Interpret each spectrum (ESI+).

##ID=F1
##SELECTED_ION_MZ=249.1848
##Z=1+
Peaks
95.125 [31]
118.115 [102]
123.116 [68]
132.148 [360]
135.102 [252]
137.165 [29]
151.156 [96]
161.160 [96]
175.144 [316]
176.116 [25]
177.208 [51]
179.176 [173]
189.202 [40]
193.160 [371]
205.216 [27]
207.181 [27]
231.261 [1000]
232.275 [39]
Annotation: Best ion formula, uncertain: C16H25O2+. This scan alone may not settle the call. Much of the strong signal is not assigned to this ion. Observed at 1304 s.

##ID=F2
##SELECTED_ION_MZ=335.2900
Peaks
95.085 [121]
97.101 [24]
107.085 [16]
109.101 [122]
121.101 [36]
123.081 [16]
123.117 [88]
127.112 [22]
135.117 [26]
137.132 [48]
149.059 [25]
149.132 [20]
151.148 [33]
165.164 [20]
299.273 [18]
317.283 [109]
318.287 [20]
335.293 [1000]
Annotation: Small ions: 135.117 C10H15+, 123.117 C9H15+, 123.081 C8H11O+, 121.101 C9H13+, 109.101 C8H13+, 107.085 C8H11+, 97.101 C7H13+, 95.085 C7H11+. Observed at 1309 s.

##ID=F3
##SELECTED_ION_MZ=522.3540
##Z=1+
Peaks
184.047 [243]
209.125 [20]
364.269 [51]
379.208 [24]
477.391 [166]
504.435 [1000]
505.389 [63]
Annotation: Ion formula C26H53NO7P+; adduct and structure open. This scan alone may not settle the call. Much of the strong signal is not assigned to this ion. Observed at 1314 s.

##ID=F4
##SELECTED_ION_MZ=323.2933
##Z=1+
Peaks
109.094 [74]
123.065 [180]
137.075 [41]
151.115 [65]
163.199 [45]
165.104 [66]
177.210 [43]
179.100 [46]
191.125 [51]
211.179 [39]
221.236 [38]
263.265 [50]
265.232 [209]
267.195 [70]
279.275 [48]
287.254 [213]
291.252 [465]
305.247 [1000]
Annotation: Ion formula C21H39O2+; adduct and structure open. This scan alone may not settle the call. Much of the strong signal is not assigned to this ion. Observed at 1315 s.

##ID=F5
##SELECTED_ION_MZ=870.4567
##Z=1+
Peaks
107.049 [69] <C7H7O+>
133.065 [148] <C9H9O+>
135.080 [1000] <C9H11O+>
173.096 [201] <C12H13O+>
191.106 [87] <C12H15O2+>
285.148 [507] <C18H21O3+>
307.263 [60] <C20H35O2+>
325.179 [634] <C21H25O3+>
419.220 [39]
457.237 [57] <C30H33O4+>
569.289 [283] <C36H41O6+>
609.320 [240] <C39H45O6+>
853.429 [59] <C54H61O9+>
Annotation: Likely formula C54H60O9 ([M+NH4]+, ion C54H64NO9+). Likely class: Benzene and substituted derivatives. Confidence 0.82. Observed at 1317 s.
Structure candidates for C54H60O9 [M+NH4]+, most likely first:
CC1(C)c2ccc(cc2)OCC(O)COc2ccc(cc2)C(C)(C)c2ccc(cc2)OCC(O)COc2ccc(cc2)C(C)(C)c2ccc(cc2)OCC(O)COc2ccc1cc2: 16%
CC(C)(c1ccc(O)cc1)c1ccc(OCC(O)COc2ccc(C(C)(C)c3ccc(OCC(O)COc4ccc(C(C)(C)c5ccc(OCC6CO6)cc5)cc4)cc3)cc2)cc1 (in silico): 6%
C=C(C)c1ccccc1OCC(O)COc1ccc(C(C)(C)c2ccc(OCC(O)COc3ccc(C(C)(C)c4ccc(OCC(O)COc5ccccc5)cc4)cc3)cc2)cc1 (in silico): 3%
not listed: 75%

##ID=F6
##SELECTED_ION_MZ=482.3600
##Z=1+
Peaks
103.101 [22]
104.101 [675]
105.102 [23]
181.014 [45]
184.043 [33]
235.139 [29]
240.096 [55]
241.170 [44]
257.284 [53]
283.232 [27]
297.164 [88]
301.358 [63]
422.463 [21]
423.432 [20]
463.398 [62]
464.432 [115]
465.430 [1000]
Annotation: Ion formula C24H53NO6P+; adduct and structure open. This scan alone may not settle the call. Much of the strong signal is not assigned to this ion. Observed at 1319 s.

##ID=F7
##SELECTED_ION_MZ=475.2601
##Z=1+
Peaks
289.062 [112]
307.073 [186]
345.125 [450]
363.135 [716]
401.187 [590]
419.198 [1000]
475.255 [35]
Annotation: Mass differences fit C4H8 to 419.198. Ranked ion formulas (unconfirmed): C27H40O5P+ (score 0.55, explains 100%); C26H39N2O4S+ (score 0.08, explains 97%). The first would be C27H39O5P as [M+H]+. If C27H40O5P+: assigned ions: 419.198 C23H32O5P+, 401.187 C23H30O4P+, 363.135 C19H24O5P+, 345.125 C19H22O4P+, 307.073 C15H16O5P+, 289.062 C15H14O4P+. Observed at 1322 s.

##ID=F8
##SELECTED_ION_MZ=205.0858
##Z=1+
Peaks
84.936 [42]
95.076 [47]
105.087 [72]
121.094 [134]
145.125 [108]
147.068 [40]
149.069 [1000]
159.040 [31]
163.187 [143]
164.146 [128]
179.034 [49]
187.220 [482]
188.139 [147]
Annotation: Ion formula C12H13O3+; adduct and structure open. This scan alone may not settle the call. Much of the strong signal is not assigned to this ion. Observed at 1325 s.

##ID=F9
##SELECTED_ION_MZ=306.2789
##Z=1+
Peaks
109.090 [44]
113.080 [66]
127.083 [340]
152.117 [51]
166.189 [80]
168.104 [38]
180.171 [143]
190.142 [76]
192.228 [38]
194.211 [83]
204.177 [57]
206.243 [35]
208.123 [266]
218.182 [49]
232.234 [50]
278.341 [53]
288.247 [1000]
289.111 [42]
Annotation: Ion formula C20H36NO+; adduct and structure open. This scan alone may not settle the call. Observed at 1326 s.

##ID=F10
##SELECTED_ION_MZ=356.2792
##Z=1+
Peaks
95.086 [594] <C7H11+>
97.101 [196] <C7H13+>
103.075 [587] <C5H11O2+>
105.079 [143]
109.101 [655] <C8H13+>
111.080 [262] <C7H11O+>
111.117 [193] <C8H15+>
123.117 [1000] <C9H15+>
137.132 [238] <C10H17+>
151.148 [128] <C11H19+>
165.163 [535] <C12H21+>
267.267 [154] <C18H35O+>
285.009 [243]
286.009 [610]
310.311 [221]
313.329 [452]
321.279 [234]
338.306 [434]
Annotation: Best ion formula, uncertain: C20H38NO4+. This scan alone may not settle the call. Confidence 0.82. Observed at 1328 s.

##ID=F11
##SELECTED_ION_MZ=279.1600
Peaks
95.085 [29]
149.023 [1000] <C8H5O3+>
261.220 [34]
Annotation: Tentatively Dibutyl phthalate, CCCCOC(=O)c1ccccc1C(=O)OCCCC or a related isomer (C16H22O4, [M+H]+). Likely class: Benzene and substituted derivatives. Confidence 0.52. Observed at 1330 s.
Structure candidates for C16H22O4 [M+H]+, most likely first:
Dibutyl phthalate, CCCCOC(=O)c1ccccc1C(=O)OCCCC: 52%
Diisobutyl phthalate, CC(C)COC(=O)c1ccccc1C(=O)OCC(C)C: 7%
MEHP, CCCCC(CC)COC(=O)c1ccccc1C(=O)O: 5%
not listed: 36%

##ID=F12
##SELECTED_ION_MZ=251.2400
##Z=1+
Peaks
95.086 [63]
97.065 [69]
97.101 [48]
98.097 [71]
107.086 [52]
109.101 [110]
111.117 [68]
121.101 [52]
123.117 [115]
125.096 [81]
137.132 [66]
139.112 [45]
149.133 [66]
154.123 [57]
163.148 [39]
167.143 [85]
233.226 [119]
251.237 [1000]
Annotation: Not annotated. Observed at 1331 s.

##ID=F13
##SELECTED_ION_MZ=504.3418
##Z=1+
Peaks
104.107 [383] <C5H14NO+>
445.268 [1000] <C21H43NaO6P+>
504.343 [123] <C24H52NNaO6P+ (precursor)>
Annotation: Tentatively the lipid LPC O-16:0 (C24H52NO6P, [M+Na]+). Confidence 0.63. Observed at 1332 s.

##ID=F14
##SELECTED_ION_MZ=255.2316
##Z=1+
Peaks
125.118 [23]
139.085 [21]
143.086 [46]
157.155 [44]
171.163 [67]
185.136 [65]
195.163 [136]
197.171 [31]
199.178 [72]
209.258 [27]
213.215 [28]
219.238 [229]
237.220 [1000] <C16H29O+>
Annotation: Likely formula C16H30O2 ([M+H]+, ion C16H31O2+). Confidence 0.85. Observed at 1335 s.

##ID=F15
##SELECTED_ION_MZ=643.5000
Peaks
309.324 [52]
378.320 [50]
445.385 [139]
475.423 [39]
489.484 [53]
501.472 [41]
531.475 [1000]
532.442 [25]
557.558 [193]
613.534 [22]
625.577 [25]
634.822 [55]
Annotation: Reads as inorganic or metal-containing ion. This scan alone may not settle the call. Confidence 0.78. Observed at 1343 s.

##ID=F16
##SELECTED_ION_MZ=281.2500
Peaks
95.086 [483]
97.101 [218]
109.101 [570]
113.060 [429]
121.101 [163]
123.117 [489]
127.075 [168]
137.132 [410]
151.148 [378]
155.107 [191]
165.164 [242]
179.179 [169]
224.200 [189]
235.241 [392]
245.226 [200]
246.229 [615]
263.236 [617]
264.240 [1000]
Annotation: No confident match or formula. Observed at 1344 s.

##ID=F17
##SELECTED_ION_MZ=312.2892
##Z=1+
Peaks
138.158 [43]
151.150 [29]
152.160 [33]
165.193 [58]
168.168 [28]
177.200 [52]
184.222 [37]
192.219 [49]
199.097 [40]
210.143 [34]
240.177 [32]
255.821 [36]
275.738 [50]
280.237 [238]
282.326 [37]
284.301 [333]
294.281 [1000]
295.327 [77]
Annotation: Best ion formula, uncertain: C19H38NO2+. Observed at 1356 s.

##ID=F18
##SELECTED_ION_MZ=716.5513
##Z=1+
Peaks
97.101 [57] <C7H13+>
111.117 [43] <C8H15+>
117.091 [145] <C6H13O2+>
125.132 [20]
131.070 [44] <C6H11O3+>
133.086 [1000] <C6H13O3+>
175.096 [25]
177.112 [279] <C8H17O4+>
184.073 [88]
221.138 [27]
283.263 [27]
285.279 [29]
Annotation: Tentatively CCCCCCCCCCCCCCOCCOCCOCCOCCOCCOCCOCCOCCOCCOCCOCCO or a related isomer (C36H74O12, [M+NH4]+). Likely class: Organooxygen compounds. Confidence 0.52. Observed at 1362 s.
Structure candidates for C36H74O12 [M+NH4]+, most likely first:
CCCCCCCCCCCCCCOCCOCCOCCOCCOCCOCCOCCOCCOCCOCCOCCO: 52%
not listed: 48%

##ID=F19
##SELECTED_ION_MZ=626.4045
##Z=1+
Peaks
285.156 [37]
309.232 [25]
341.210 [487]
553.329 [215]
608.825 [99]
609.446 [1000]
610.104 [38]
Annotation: Ion formula C37H56NO7+; adduct and structure open. This scan alone may not settle the call. Much of the strong signal is not assigned to this ion. Observed at 1372 s.

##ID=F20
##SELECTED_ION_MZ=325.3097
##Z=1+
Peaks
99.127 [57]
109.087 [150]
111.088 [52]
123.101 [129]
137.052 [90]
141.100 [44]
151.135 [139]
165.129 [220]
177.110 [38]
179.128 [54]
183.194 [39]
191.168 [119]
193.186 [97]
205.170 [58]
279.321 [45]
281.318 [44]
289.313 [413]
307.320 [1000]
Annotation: Ion formula C21H41O2+; adduct and structure open. This scan alone may not settle the call. Much of the strong signal is not assigned to this ion. Observed at 1373 s.

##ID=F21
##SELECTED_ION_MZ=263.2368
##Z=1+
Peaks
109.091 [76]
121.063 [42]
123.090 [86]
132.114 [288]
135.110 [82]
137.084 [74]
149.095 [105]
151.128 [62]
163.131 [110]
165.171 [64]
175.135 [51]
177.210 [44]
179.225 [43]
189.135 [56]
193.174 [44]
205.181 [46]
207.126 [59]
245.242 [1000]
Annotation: Ion formula C18H31O+; adduct and structure open. This scan alone may not settle the call. Much of the strong signal is not assigned to this ion. Observed at 1377 s.

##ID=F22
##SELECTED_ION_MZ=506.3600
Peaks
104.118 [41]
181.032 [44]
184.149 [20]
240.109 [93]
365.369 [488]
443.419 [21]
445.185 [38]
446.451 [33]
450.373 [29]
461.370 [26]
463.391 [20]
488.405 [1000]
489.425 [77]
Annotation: Ion formula C26H53NO6P+; adduct and structure open. This scan alone may not settle the call. Observed at 1382 s.

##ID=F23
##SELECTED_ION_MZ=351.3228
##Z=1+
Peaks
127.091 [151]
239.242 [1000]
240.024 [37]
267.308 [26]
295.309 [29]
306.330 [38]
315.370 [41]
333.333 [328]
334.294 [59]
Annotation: Best ion formula, uncertain: C19H39N6+. This scan alone may not settle the call. Much of the strong signal is not assigned to this ion. Observed at 1385 s.

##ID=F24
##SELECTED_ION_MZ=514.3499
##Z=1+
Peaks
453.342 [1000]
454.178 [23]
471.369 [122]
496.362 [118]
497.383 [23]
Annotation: Best ion formula, uncertain: C24H53NO8P+. This scan alone may not settle the call. Observed at 1387 s.

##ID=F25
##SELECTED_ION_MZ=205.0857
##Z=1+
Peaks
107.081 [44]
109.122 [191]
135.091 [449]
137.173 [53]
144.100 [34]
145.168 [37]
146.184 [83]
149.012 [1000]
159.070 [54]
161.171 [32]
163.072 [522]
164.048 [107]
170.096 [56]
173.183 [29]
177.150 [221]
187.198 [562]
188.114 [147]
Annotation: Ion formula C12H13O3+; adduct and structure open. This scan alone may not settle the call. Much of the strong signal is not assigned to this ion. Observed at 1392 s.

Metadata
Sample origin: Homo sapiens
Instrument: LTQ Orbitrap Velos
Preparation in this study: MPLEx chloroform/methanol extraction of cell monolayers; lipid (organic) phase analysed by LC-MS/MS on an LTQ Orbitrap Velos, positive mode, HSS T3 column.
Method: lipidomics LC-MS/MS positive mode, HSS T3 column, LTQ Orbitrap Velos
Treatment: icMERS-CoV infection
Material: primary human airway epithelial cells
Time: 0 h
Data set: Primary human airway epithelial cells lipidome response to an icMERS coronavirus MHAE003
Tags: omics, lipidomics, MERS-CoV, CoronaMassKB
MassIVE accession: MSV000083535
